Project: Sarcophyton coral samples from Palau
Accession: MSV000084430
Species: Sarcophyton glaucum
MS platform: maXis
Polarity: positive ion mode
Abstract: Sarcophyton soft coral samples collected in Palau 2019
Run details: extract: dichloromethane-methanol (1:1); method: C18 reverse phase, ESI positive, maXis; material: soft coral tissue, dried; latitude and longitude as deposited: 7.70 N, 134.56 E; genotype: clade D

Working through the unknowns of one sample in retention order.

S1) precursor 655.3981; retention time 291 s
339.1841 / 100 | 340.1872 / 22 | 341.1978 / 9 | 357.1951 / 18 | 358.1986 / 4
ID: Composition C40H56NaO6+; not identified further. Some main peaks are unassigned, so the spectrum may be mixed.

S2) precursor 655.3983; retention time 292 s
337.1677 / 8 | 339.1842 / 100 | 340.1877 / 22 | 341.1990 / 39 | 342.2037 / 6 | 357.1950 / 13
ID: Ion formula probably C40H56NaO6+. Some main peaks are unassigned, so the spectrum may be mixed.

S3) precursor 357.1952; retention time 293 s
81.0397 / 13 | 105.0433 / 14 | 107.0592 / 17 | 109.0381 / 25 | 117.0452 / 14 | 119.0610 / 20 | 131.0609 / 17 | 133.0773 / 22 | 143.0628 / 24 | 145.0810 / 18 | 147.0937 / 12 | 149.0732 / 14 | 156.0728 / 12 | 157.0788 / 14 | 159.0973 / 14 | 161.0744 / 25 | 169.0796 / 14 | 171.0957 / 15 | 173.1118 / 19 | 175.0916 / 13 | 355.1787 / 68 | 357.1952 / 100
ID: Small ions: 117.0452 C7H5N2+. No formula scored well. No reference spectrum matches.

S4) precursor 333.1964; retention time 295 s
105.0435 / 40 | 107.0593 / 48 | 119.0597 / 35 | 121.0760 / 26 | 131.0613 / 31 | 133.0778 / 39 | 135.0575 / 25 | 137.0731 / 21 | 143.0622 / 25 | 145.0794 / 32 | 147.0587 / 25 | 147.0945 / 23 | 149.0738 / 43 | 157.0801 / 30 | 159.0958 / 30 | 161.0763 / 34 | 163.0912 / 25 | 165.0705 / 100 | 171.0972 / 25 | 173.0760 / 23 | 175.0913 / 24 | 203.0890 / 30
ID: Small ions: 165.0705 C13H9+. No formula scored well. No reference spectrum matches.

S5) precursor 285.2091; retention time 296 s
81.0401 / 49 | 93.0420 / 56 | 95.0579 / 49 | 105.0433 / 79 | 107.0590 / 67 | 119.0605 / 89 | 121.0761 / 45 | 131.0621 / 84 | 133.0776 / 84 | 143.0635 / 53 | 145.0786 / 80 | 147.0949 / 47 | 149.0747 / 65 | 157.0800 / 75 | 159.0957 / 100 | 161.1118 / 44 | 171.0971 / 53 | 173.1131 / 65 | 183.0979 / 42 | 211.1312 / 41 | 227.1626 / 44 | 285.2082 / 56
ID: Small ions: 119.0605 C7H7N2+. No formula scored well. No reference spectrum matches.

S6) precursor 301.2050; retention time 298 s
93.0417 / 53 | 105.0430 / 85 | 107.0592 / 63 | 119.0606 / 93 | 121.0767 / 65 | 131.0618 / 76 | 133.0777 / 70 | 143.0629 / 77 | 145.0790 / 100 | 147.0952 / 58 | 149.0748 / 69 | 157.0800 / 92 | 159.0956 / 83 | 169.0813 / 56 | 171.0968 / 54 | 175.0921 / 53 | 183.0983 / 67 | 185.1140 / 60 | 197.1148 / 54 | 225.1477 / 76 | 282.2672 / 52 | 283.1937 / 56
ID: Losses from the precursor: H2O to 283.1937. No formula scored well. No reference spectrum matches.

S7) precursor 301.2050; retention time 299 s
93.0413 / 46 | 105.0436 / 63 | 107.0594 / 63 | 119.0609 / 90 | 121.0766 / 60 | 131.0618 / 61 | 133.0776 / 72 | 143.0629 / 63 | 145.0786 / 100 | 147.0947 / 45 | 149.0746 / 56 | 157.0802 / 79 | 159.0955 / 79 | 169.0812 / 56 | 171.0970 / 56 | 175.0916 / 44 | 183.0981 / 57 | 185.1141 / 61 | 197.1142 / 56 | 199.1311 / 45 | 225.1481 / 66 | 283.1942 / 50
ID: Losses from the precursor: H2O to 283.1942. No formula scored well. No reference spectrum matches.

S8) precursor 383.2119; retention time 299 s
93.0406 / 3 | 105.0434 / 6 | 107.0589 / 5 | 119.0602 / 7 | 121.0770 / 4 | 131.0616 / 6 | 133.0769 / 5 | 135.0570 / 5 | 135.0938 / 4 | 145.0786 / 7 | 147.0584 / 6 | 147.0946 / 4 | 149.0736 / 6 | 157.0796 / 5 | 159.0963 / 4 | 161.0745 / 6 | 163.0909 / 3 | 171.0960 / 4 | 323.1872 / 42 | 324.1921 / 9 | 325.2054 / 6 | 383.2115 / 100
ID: Small ions: 119.0602 C7H7N2+. No formula scored well. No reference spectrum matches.

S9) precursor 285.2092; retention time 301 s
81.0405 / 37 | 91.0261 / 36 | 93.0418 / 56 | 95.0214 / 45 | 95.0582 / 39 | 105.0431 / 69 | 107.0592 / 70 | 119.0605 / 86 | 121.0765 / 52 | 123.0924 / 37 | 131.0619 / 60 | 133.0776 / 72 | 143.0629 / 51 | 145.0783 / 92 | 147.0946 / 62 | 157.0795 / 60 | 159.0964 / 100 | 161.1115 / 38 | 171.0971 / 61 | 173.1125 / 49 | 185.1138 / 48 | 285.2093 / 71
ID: Small ions: 119.0605 C7H7N2+. No formula scored well. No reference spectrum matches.

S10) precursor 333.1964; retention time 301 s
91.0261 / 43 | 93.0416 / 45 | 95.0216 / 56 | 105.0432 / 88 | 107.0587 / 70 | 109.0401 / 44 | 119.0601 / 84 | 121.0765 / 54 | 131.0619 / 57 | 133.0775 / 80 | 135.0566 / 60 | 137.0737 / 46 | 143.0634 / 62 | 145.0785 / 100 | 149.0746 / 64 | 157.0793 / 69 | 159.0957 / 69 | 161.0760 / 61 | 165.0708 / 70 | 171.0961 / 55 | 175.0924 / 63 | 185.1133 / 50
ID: Small ions: 119.0601 C7H7N2+, 109.0401 C5H5N2O+. No formula scored well. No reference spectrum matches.

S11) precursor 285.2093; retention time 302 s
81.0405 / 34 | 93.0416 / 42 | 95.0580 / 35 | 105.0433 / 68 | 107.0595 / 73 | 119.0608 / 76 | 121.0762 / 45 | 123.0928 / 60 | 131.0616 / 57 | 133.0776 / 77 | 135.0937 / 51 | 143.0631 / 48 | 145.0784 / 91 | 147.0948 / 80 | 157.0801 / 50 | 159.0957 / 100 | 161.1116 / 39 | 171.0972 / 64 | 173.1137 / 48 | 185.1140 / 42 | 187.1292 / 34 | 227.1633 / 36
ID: Small ions: 119.0608 C7H7N2+. No formula scored well. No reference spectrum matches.

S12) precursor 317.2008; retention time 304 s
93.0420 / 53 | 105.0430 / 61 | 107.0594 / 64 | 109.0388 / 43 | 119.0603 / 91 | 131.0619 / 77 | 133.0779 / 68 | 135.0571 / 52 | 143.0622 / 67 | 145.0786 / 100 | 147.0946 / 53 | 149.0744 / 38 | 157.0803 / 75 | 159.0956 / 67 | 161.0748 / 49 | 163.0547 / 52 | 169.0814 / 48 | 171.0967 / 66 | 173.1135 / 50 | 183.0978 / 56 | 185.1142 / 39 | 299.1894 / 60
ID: Losses from the precursor: H2O to 299.1894. Small ions: 163.0547 C13H7+, 119.0603 C7H7N2+. No formula scored well. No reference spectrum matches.

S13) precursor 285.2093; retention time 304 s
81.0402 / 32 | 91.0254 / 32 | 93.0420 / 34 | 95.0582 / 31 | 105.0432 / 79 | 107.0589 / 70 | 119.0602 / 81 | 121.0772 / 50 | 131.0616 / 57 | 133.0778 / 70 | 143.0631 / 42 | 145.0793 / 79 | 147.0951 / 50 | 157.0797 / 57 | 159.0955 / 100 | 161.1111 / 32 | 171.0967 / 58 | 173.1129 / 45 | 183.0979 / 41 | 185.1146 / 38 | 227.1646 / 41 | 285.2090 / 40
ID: No formula scored well. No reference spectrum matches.

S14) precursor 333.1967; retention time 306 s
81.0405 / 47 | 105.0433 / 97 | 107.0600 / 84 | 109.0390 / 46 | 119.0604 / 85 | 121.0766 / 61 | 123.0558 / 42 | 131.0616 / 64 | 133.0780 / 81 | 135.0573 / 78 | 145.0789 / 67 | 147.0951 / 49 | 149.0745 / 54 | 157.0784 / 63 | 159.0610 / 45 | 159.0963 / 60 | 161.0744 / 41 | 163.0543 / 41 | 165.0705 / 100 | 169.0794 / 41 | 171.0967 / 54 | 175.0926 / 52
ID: Small ions: 165.0705 C13H9+, 123.0558 C6H7N2O+, 119.0604 C7H7N2+, 109.0390 C5H5N2O+, 107.0600 C6H7N2+. No formula scored well. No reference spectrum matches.

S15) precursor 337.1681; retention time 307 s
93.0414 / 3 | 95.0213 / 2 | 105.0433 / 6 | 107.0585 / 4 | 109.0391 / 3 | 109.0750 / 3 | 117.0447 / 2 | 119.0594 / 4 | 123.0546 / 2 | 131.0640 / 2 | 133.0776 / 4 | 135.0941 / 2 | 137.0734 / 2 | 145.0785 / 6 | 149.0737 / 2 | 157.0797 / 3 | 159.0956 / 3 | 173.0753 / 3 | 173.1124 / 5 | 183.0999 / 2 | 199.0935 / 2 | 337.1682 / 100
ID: Small ions: 117.0447 C7H5N2+, 109.0391 C5H5N2O+. No formula scored well. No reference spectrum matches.

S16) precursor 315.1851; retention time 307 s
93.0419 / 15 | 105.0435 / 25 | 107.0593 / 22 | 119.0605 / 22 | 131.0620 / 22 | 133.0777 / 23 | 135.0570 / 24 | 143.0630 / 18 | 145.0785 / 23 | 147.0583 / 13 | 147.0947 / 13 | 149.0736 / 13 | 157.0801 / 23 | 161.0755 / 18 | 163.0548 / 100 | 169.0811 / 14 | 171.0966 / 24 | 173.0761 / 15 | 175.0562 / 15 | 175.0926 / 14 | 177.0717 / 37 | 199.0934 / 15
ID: Small ions: 163.0548 C13H7+, 119.0605 C7H7N2+. No formula scored well. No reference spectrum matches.

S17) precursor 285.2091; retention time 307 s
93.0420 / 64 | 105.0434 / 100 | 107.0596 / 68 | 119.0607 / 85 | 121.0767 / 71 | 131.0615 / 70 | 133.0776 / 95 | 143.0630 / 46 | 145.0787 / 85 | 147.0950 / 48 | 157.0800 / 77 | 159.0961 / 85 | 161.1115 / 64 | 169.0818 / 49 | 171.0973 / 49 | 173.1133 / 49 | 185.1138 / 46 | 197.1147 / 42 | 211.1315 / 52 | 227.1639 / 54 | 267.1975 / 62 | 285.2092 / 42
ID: Losses from the precursor: H2O to 267.1975. Small ions: 119.0607 C7H7N2+. No formula scored well. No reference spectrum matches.

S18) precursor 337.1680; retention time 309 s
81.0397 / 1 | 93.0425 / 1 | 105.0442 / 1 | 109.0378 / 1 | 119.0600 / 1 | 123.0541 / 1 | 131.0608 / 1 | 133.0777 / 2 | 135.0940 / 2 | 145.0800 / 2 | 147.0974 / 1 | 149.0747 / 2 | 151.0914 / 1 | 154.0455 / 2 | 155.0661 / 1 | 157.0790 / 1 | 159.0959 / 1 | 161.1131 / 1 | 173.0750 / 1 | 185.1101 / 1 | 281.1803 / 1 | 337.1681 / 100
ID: Small ions: 119.0600 C7H7N2+, 105.0442 C6H5N2+. No formula scored well. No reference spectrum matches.

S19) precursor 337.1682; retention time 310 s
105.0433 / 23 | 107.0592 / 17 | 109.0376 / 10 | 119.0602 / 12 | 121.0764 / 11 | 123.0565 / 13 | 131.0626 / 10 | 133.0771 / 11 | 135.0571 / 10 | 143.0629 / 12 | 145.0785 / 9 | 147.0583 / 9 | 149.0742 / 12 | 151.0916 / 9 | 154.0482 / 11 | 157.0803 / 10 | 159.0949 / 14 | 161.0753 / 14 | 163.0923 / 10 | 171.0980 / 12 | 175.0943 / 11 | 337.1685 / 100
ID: Small ions: 119.0602 C7H7N2+. No formula scored well. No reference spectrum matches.

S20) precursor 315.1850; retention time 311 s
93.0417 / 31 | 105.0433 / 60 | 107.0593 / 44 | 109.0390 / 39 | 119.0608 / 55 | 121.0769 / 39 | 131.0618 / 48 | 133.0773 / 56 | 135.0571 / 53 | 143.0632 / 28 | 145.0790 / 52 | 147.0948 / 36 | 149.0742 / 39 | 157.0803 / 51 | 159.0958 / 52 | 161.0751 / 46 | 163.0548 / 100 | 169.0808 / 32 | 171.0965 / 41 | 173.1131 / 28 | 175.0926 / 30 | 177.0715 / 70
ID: Small ions: 163.0548 C13H7+, 119.0608 C7H7N2+. No formula scored well. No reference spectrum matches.

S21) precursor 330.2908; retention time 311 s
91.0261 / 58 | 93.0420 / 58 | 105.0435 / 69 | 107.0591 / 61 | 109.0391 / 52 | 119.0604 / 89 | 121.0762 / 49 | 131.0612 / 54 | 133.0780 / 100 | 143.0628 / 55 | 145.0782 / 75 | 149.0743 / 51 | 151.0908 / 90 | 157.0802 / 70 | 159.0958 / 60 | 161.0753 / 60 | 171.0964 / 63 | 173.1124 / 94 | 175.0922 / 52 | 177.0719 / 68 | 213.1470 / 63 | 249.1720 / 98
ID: Small ions: 119.0604 C7H7N2+, 109.0391 C5H5N2O+. No formula scored well. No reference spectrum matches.

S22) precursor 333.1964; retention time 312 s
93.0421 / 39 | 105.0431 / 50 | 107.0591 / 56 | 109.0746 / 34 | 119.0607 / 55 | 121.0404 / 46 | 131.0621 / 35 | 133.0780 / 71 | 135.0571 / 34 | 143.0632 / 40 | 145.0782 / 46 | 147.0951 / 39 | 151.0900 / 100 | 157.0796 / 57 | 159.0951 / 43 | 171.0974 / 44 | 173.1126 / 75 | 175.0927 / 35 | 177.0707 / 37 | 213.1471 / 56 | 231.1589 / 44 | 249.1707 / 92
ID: Small ions: 119.0607 C7H7N2+. No formula scored well. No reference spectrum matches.
